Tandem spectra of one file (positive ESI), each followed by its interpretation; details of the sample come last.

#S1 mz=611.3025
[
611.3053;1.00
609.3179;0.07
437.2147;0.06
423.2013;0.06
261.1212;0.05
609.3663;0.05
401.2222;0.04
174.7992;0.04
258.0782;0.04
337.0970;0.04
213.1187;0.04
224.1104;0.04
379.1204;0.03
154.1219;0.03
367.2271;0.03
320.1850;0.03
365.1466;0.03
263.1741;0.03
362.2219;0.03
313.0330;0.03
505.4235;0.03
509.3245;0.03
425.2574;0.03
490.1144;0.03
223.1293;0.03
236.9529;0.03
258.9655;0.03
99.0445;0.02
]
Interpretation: The ion is C29H48NaO12+. A better scan would help confirm this. Retention 4.9 min.

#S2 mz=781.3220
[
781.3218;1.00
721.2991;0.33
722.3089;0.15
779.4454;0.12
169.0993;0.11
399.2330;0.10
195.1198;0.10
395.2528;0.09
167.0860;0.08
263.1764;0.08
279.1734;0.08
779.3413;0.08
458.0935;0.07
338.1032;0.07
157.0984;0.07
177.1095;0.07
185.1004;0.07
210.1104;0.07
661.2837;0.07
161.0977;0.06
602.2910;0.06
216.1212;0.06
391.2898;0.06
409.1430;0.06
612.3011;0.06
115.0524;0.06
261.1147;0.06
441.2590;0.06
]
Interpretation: Tentative composition C36H54NaO17+. A better scan would help confirm this. (p = 0.86). Retention 5.0 min.
Peaks: m/z 167.0860 C13H11+ | m/z 279.1734 C20H23O+ | m/z 395.2528 C24H36NaO3+ | m/z 409.1430 C27H21O4+ | m/z 441.2590 C25H38NaO5+ | m/z 612.3011 C27H48O15+• | m/z 721.2991 C34H50NaO15+ loss of C2H4O2 | m/z 722.3089 C34H51NaO15+• | m/z 781.3218 C36H54NaO17+ (precursor)

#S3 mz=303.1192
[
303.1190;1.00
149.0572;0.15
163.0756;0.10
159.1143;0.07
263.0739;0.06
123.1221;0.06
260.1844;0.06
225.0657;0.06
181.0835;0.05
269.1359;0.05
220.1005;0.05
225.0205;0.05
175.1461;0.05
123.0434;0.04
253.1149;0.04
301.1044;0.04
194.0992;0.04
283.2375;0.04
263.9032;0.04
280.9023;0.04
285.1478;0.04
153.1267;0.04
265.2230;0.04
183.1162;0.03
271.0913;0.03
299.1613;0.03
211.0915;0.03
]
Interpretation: Tentative composition C15H20NaO5+. Retention 4.9 min.

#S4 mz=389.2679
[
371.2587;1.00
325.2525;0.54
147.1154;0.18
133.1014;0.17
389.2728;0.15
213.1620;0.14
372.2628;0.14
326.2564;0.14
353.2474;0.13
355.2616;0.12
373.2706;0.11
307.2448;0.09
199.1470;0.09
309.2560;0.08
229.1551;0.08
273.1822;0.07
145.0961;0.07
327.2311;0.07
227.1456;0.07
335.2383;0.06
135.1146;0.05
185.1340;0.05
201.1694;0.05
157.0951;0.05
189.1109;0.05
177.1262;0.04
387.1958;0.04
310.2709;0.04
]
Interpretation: Tentatively 3,12-Diketocholanic acid, CC(CCC(=O)O)C1CCC2C3CCC4CC(=O)CCC4(C)C3CC(=O)C12C or a related isomer (C24H36O4, [M+H]+). Class: Steroids and steroid derivatives. (p = 0.50). Retention 5.0 min.
Peaks: m/z 133.1014 C10H13+ | m/z 177.1262 C12H17O+ | m/z 189.1109 C9H17O4+ | m/z 199.1470 C15H19+ | m/z 309.2560 C23H33+ loss of CH4O4 | m/z 325.2525 C23H33O+ loss of CH2O2 + H2O | m/z 327.2311 C22H31O2+ loss of C2H6O2 | m/z 335.2383 C24H31O+ loss of 3 H2O | m/z 353.2474 C24H33O2+ loss of 2 H2O | m/z 371.2587 C24H35O3+ loss of H2O
Chance of each structure for C24H36O4 [M+H]+: 3,12-Diketocholanic acid, CC(CCC(=O)O)C1CCC2C3CCC4CC(=O)CCC4(C)C3CC(=O)C12C (32%) | 7,12-Dioxo-5beta-cholan-24-oic acid, CC(CCC(=O)O)C1CCC2C3C(=O)CC4CCCCC4(C)C3CC(=O)C12C (5%) | none of these (63%)

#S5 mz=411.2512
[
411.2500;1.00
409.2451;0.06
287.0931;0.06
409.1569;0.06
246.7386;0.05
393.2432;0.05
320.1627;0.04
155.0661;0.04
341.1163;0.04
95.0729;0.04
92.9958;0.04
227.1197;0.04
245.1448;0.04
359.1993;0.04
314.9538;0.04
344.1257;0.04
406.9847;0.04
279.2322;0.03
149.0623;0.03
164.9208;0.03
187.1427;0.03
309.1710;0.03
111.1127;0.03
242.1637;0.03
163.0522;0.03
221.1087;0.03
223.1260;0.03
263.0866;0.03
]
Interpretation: Tentative composition C24H36NaO4+. A better scan would help confirm this. Retention 5.0 min.

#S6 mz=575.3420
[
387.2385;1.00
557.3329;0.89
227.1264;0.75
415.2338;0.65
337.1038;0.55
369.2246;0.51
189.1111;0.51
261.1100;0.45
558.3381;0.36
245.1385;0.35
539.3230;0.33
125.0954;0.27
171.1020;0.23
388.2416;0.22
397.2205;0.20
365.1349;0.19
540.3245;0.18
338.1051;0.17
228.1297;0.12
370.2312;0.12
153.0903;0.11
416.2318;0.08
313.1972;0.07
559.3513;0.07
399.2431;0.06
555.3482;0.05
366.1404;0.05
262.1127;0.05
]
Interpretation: Tentative composition C29H51O11+. Retention 5.0 min.
Peaks: m/z 125.0954 C8H13O+ | m/z 153.0903 C9H13O2+ | m/z 171.1020 C9H15O3+ | m/z 189.1111 C9H17O4+ | m/z 227.1264 C12H19O4+ | m/z 245.1385 C12H21O5+ | m/z 369.2246 C20H33O6+ | m/z 387.2385 C20H35O7+ | m/z 397.2205 C21H33O7+ | m/z 415.2338 C21H35O8+ | m/z 539.3230 C29H47O9+ loss of 2 H2O | m/z 557.3329 C29H49O10+ loss of H2O

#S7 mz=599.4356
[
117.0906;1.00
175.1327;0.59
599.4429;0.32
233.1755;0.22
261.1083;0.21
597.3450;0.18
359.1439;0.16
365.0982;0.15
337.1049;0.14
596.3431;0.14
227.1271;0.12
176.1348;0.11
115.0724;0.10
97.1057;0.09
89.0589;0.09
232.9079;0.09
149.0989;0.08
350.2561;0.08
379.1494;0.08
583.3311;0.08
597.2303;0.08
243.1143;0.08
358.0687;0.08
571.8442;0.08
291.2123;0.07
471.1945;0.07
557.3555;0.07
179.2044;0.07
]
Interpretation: [M+H]+ of C30H62O11; best candidate, uncertain: PPG (10), CC(O)COC(C)COC(C)COC(C)COC(C)COC(C)COC(C)COC(C)COC(C)COC(C)CO. Class: Organooxygen compounds. (p = 0.52). Retention 4.9 min.
Peaks: m/z 89.0589 C4H9O2+ | m/z 117.0906 C6H13O2+ | m/z 175.1327 C9H19O3+ | m/z 227.1271 C12H19O4+ | m/z 233.1755 C12H25O4+
Chance of each structure for C30H62O11 [M+H]+: PPG (10), CC(O)COC(C)COC(C)COC(C)COC(C)COC(C)COC(C)COC(C)COC(C)COC(C)CO (52%) | CC(O)COC(C)COC(C)COC(C)COC(C)COCC(C)OCC(C)OCC(C)OCC(C)OCC(C)O (18%) | none of these (30%)

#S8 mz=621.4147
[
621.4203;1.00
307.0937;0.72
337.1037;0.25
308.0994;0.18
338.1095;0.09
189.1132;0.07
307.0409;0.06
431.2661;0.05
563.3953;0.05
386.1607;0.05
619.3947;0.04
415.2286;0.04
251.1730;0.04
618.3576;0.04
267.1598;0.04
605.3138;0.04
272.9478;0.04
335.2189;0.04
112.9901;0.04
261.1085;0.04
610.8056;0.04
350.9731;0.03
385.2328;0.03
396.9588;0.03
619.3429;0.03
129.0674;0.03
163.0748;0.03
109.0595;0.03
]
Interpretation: Tentative composition C30H62NaO11+. This ion alone may not settle the call. Retention 4.8 min.

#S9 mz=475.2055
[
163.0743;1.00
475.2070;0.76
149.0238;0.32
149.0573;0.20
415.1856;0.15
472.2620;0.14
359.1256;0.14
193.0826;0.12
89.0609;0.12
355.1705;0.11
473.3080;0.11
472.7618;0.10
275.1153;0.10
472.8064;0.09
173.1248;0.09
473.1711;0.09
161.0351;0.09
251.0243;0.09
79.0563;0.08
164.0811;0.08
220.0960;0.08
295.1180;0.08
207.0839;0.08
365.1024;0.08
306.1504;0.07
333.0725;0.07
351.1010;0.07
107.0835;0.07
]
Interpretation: Precursor loses C2H4O2 to 415.1856. Retention 5.0 min.

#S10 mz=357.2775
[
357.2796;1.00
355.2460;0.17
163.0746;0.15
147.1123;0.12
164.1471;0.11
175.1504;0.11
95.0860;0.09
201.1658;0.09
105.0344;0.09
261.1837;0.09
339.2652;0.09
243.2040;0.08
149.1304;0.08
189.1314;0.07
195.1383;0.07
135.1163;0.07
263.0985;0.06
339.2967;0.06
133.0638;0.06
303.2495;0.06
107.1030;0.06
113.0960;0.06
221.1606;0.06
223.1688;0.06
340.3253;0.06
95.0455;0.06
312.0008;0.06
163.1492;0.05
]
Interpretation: The ion is C24H37O2+. A better scan would help confirm this. Retention 4.8 min.

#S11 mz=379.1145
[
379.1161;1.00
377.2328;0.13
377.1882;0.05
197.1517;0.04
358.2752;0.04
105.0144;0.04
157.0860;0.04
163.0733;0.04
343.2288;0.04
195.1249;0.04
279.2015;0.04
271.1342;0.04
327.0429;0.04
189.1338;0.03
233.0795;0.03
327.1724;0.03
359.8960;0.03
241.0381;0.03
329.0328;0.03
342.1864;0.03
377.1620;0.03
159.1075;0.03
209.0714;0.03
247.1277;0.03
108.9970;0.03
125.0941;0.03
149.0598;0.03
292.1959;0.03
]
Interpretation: Tentative composition C20H20NaO6+. Retention 4.9 min.

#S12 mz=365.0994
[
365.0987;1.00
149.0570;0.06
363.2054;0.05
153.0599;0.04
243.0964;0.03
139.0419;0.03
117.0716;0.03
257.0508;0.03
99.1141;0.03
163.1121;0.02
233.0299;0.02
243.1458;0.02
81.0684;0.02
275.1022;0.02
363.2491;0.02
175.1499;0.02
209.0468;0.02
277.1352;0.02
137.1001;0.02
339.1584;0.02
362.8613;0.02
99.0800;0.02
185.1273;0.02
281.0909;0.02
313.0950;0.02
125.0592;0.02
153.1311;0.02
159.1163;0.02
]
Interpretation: Tentative composition C19H18NaO6+. A better scan would help confirm this. Retention 5.0 min.

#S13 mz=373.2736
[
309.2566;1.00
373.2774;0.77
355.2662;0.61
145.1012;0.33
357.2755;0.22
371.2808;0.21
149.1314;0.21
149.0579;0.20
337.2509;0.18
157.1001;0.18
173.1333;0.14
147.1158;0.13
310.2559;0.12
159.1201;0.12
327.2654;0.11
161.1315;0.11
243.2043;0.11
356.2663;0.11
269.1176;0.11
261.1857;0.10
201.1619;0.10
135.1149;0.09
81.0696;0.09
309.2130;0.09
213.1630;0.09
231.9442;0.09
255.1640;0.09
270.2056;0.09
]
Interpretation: Precursor loses 2 H2O to 337.2509, CH2O2 + H2O to 309.2566. Fragments with one fitting formula: 161.1315 C12H17+, 157.1001 C12H13+, 149.1314 C11H17+, 147.1158 C11H15+, 145.1012 C11H13+, 81.0696 C6H9+. Retention 4.9 min.

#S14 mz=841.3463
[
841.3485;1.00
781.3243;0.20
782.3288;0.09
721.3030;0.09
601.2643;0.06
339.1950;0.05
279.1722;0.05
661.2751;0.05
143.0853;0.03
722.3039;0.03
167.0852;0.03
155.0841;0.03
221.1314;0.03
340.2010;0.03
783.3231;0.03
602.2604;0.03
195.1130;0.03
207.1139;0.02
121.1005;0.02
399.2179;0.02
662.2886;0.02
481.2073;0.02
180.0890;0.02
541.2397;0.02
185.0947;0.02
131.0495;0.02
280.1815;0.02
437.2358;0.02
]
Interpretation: Tentative composition C38H58NaO19+. A better scan would help confirm this. (p = 0.81). Retention 5.0 min.
Peaks: m/z 121.1005 C9H13+ | m/z 131.0495 C9H7O+ | m/z 143.0853 C11H11+ | m/z 167.0852 C13H11+ | m/z 221.1314 C17H17+ | m/z 279.1722 C18H24NaO+ | m/z 339.1950 C22H27O3+ | m/z 399.2179 C24H31O5+ | m/z 481.2073 C24H33O10+ | m/z 541.2397 C28H38NaO9+ | m/z 662.2886 C32H47NaO13+• | m/z 781.3243 C36H54NaO17+ loss of C2H4O2 | m/z 841.3485 C38H58NaO19+ (precursor)

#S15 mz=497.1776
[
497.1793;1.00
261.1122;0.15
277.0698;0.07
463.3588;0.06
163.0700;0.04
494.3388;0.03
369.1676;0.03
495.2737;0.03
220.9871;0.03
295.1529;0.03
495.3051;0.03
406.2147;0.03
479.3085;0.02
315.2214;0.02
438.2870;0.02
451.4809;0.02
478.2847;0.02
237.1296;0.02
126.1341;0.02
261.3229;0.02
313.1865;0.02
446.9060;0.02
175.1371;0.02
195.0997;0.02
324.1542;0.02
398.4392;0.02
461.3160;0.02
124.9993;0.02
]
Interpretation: Tentative composition C25H30NaO9+. Retention 4.9 min.

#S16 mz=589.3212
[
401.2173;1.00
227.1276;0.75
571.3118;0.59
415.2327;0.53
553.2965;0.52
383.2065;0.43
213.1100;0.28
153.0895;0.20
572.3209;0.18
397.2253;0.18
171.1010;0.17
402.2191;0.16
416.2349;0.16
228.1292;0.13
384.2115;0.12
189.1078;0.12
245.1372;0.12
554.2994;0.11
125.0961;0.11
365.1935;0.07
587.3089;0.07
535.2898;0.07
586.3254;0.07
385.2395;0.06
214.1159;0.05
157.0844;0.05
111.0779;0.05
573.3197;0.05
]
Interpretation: Tentative composition C29H49O12+. Retention 4.9 min.
Peaks: m/z 125.0961 C8H13O+ | m/z 171.1010 C9H15O3+ | m/z 227.1276 C12H19O4+ | m/z 245.1372 C12H21O5+ | m/z 365.1935 C20H29O6+ | m/z 383.2065 C20H31O7+ | m/z 401.2173 C20H33O8+ | m/z 415.2327 C21H35O8+ | m/z 535.2898 C29H43O9+ loss of 3 H2O | m/z 571.3118 C29H47O11+ loss of H2O | m/z 572.3209 C29H48O11+•

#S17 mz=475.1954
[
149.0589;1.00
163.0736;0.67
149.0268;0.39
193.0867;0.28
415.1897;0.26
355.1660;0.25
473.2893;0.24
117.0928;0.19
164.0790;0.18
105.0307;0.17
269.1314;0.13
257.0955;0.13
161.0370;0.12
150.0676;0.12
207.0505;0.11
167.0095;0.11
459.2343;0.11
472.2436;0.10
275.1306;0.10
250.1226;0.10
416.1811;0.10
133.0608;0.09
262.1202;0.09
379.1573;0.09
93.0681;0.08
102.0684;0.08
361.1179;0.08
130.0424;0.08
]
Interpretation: Tentative composition C25H31O9+. A better scan would help confirm this. Retention 5.0 min.

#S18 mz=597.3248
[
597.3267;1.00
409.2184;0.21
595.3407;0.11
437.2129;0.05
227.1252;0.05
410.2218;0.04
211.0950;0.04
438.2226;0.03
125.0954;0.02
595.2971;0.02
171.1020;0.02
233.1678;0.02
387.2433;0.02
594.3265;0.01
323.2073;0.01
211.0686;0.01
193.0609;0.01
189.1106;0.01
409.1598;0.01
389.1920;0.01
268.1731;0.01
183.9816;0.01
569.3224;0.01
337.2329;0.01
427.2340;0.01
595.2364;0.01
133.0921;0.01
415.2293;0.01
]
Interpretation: Tentative composition C29H50NaO11+. Retention 5.0 min.
Peaks: m/z 125.0954 C8H13O+ | m/z 171.1020 C9H15O3+ | m/z 227.1252 C10H20NaO4+ | m/z 323.2073 C15H31O7+ | m/z 337.2329 C18H34NaO4+ | m/z 389.1920 C20H30NaO6+ | m/z 409.2184 C20H34NaO7+ | m/z 415.2293 C19H36NaO8+ | m/z 427.2340 C22H35O8+ | m/z 437.2129 C21H34NaO8+ | m/z 438.2226 C21H35NaO8+• | m/z 597.3267 C29H50NaO11+ (precursor)

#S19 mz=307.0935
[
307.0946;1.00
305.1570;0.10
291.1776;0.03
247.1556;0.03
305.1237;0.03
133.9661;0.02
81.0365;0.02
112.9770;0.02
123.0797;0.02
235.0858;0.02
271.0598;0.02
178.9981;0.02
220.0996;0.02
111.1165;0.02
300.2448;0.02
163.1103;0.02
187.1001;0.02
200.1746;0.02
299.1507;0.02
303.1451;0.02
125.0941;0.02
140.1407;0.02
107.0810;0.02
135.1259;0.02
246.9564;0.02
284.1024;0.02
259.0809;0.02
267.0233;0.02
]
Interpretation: Tentative composition C17H16NaO4+. A better scan would help confirm this. Retention 4.8 min.

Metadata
Organism or sample type: Homo sapiens
Instrument: maXis
Study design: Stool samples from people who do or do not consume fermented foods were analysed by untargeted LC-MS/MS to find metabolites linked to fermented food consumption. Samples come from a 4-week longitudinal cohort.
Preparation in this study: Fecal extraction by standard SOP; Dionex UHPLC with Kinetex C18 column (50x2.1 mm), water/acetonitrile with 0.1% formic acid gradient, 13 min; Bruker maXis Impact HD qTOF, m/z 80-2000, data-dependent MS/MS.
Material: feces
Project: Danone fermentation study
Keywords: fecal, fermentation, fermented foods
Repository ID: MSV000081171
